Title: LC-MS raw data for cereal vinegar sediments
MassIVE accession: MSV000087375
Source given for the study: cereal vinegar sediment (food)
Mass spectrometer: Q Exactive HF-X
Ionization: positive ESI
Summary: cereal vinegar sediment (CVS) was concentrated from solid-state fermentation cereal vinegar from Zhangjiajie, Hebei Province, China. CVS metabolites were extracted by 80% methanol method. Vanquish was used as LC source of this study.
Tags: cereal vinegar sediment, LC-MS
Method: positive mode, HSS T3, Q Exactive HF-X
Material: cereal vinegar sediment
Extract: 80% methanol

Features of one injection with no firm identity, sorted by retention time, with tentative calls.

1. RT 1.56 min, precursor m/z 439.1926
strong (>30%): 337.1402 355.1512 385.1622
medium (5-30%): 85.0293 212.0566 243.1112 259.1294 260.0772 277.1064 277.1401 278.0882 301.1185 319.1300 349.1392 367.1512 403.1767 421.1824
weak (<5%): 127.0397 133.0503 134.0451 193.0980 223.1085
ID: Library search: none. Candidate ion formulas, none certain: C17H31N2O11+ (score 0.61, explains 87%). Top candidate: [M+H]+ of C17H30N2O11. Assuming C17H31N2O11+: fragments: 421.1824 C17H29N2O10+, 385.1622 C17H25N2O8+, 367.1512 C17H23N2O7+, 355.1512 C16H23N2O7+, 337.1402 C16H21N2O6+, 319.1300 C16H19N2O5+, 278.0882 C10H16NO8+, 277.1401 C11H21N2O6+, 260.0772 C10H14NO7+, 259.1294 C11H19N2O5+, 223.1085 C11H15N2O3+, 212.0566 C9H10NO5+, 193.0980 C10H13N2O2+, 134.0451 C4H8NO4+, 133.0503 C5H9O4+, 85.0293 C4H5O2+. Neutral losses: 3 H2O to 385.1622, C6H10O5 to 277.1401, C6H12O6 to 259.1294.

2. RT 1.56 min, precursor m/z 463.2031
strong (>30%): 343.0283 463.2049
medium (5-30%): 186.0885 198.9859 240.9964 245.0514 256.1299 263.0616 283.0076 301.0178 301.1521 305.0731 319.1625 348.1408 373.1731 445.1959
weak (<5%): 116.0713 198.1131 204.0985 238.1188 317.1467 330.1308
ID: Tentative composition C18H31N4O10+. This ion alone may not settle the call.
Annotated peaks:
116.0713: C5H10NO2+
186.0885: C7H12N3O3+
198.1131: C10H16NO3+
204.0985: C7H14N3O4+
238.1188: C11H16N3O3+
245.0514: C6H13O10+
256.1299: C11H18N3O4+
301.1521: C12H21N4O5+
317.1467: C12H21N4O6+
319.1625: C12H23N4O6+
330.1308: C13H20N3O7+
348.1408: C13H22N3O8+
373.1731: C15H25N4O7+ loss of C3H6O3
445.1959: C18H29N4O9+ loss of H2O
463.2049: precursor

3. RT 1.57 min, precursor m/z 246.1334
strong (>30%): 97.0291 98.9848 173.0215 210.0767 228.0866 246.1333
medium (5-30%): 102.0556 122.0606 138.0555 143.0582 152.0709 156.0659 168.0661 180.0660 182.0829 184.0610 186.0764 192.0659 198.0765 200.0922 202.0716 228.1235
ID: Composition C11H20NO5+; not identified further. This ion alone may not settle the call.
Annotated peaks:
97.0291: C5H5O2+
102.0556: C4H8NO2+
122.0606: C7H8NO+
152.0709: C8H10NO2+ loss of C3H10O3
156.0659: C7H10NO3+ loss of C4H10O2
168.0661: C8H10NO3+ loss of C3H10O2
180.0660: C9H10NO3+ loss of C2H10O2
182.0829: C9H12NO3+ loss of C2H8O2
184.0610: C8H10NO4+ loss of C3H10O
186.0764: C8H12NO4+ loss of C3H8O
198.0765: C9H12NO4+ loss of C2H8O
200.0922: C9H14NO4+ loss of C2H6O
202.0716: C8H12NO5+ loss of C3H8
228.1235: C11H18NO4+ loss of H2O
246.1333: precursor

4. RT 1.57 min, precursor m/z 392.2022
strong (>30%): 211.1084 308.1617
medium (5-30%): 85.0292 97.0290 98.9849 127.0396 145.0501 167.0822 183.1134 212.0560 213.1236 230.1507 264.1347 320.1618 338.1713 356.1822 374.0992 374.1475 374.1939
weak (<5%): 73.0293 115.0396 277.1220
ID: Tentative composition C16H30N3O8+.
Annotated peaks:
73.0293: C3H5O2+
85.0292: C4H5O2+
97.0290: C5H5O2+
127.0396: C6H7O3+
145.0501: C6H9O4+
167.0822: C8H11N2O2+
183.1134: C9H15N2O2+
211.1084: C10H15N2O3+
212.0560: C9H10NO5+
213.1236: C10H17N2O3+
230.1507: C10H20N3O3+
264.1347: C13H18N3O3+
308.1617: C15H22N3O4+ loss of CH8O4
320.1618: C16H22N3O4+ loss of H8O4
356.1822: C16H26N3O6+ loss of 2 H2O
374.1939: C16H28N3O7+ loss of H2O

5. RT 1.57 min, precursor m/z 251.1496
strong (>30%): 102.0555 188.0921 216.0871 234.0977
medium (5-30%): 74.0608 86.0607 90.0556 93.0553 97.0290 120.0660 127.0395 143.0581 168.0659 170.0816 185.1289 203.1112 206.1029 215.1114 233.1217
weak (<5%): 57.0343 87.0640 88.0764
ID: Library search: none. Formula: undetermined. By mass alone: 102.0555 C4H8NO2+, 93.0553 C3H9O3+, 90.0556 C3H8NO2+, 86.0607 C4H8NO+, 74.0608 C3H8NO+.

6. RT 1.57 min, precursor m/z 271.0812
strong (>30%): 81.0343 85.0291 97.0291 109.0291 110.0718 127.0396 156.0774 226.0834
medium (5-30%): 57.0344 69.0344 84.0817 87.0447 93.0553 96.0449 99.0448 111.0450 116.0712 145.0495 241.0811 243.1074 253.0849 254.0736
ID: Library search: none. Formula: undetermined. Neutral losses: C6H10O5 to 109.0291. By mass alone: 156.0774 C6H10N3O2+, 127.0396 C6H7O3+, 116.0712 C5H10NO2+, 111.0450 C6H7O2+, 110.0718 C5H8N3+, 109.0291 C6H5O2+, 99.0448 C5H7O2+, 97.0291 C5H5O2+, 96.0449 C5H6NO+, 93.0553 C3H9O3+, 87.0447 C4H7O2+, 85.0291 C4H5O2+, 84.0817 C5H10N+, 81.0343 C5H5O+. Possible markers: 110.0718 (histidine immonium), 84.0817 (lysine or pipecolate immonium).

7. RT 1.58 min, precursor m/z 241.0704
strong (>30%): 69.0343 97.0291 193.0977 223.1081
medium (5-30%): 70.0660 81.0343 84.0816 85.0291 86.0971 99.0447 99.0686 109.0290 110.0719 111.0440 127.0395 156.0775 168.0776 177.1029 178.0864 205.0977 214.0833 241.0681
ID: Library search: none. Formula: undetermined. Neutral losses: C5H8O4 to 109.0290. By mass alone: 168.0776 C7H10N3O2+, 127.0395 C6H7O3+, 110.0719 C5H8N3+, 109.0290 C6H5O2+, 99.0447 C5H7O2+, 97.0291 C5H5O2+, 85.0291 C4H5O2+, 81.0343 C5H5O+, 70.0660 C4H8N+, 69.0343 C4H5O+. Possible markers: 110.0719 (histidine immonium), 70.0660 (proline immonium).

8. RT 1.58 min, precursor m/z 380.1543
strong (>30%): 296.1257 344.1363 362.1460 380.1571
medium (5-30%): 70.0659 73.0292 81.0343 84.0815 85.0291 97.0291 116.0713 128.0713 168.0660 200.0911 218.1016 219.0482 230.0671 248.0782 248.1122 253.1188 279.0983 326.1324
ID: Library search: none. Formula: undetermined. Neutral losses: H2O to 362.1460, C6H10O5 to 218.1016. By mass alone: 168.0660 C8H10NO3+, 128.0713 C6H10NO2+, 116.0713 C5H10NO2+, 97.0291 C5H5O2+, 85.0291 C4H5O2+, 84.0815 C5H10N+, 81.0343 C5H5O+, 73.0292 C3H5O2+, 70.0659 C4H8N+.
